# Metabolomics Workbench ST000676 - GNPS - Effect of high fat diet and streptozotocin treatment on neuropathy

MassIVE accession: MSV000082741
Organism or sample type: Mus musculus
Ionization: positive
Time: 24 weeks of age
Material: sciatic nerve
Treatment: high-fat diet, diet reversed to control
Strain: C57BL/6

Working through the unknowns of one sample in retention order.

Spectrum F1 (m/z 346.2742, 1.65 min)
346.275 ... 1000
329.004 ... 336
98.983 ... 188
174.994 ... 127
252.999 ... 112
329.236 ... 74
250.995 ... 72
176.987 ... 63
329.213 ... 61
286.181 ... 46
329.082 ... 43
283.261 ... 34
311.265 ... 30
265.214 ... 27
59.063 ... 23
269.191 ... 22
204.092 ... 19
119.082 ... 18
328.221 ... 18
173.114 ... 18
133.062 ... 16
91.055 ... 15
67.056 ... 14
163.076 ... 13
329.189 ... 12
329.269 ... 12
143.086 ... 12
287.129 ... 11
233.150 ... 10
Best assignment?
Ion formula probably C22H36NO2+. A better scan would help confirm this.

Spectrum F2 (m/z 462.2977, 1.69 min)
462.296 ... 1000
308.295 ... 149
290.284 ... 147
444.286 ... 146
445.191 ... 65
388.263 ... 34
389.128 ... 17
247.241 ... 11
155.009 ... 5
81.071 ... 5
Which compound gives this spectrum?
Tentative formulas, best first: C23H45NO6P+ (score 0.80, explains 77%); C25H40N3O5+ (score 0.08, explains 71%). The first would be C23H44NO6P as [M+H]+. Under C23H45NO6P+: assigned ions: 444.286 C23H43NO5P+, 388.263 C20H39NO4P+, 308.295 C20H38NO+, 290.284 C20H36N+, 247.241 C18H31+. Mass differences fit H2O to 444.286.

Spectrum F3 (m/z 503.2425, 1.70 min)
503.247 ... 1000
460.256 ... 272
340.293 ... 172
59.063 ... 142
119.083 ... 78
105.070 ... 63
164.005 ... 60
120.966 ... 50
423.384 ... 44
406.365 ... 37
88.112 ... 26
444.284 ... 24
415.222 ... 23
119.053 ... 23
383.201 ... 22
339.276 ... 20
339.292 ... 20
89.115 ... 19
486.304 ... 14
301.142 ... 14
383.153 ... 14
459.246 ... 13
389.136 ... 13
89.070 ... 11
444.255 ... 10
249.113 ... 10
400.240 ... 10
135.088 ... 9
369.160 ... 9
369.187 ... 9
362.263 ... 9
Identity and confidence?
Low-mass fragments fit 105.070 C8H9+, 88.112 C5H14N+.

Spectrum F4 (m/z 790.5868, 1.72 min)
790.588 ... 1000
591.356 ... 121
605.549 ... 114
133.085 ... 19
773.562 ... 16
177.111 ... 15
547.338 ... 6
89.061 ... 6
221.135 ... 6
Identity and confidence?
Assigned ions: 773.562 C39H81O14+, 591.356 C26H55O14+, 133.085 C6H13O3+. [M+NH4]+ of C39H80O14; a weak lead is CCCCCCCCCCCCCOCCOCCOCCOCCOCCOCCOCCOCCOCCOCCOCCOCCOCCO or something close to it.
Structure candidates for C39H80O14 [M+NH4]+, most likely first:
CCCCCCCCCCCCCOCCOCCOCCOCCOCCOCCOCCOCCOCCOCCOCCOCCOCCO (0.55)
not listed (0.45)

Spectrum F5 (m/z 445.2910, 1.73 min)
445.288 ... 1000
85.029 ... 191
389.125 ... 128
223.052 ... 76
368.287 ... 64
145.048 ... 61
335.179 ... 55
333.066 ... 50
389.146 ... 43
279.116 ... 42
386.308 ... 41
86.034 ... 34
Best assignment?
Ion formula probably C22H46KO6+. This ion alone may not settle the call.

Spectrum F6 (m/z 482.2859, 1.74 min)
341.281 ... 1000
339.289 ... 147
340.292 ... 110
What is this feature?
Ion formula probably C22H45NO8P+. A better scan would help confirm this.

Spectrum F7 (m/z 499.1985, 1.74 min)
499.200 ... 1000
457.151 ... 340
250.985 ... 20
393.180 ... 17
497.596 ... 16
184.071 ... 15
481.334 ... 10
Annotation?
Ion formula probably C22H38NaO7P2+. This ion alone may not settle the call.

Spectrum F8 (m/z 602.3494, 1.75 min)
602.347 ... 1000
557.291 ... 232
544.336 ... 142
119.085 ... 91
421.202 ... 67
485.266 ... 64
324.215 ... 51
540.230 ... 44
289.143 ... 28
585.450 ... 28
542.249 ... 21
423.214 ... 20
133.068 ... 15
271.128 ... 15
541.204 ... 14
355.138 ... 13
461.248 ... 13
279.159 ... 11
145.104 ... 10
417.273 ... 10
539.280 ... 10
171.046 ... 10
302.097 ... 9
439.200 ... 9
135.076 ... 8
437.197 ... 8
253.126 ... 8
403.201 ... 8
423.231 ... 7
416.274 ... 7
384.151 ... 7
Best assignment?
Mass differences fit C2H7N to 557.291. Low-mass fragments fit 119.085 C9H11+.
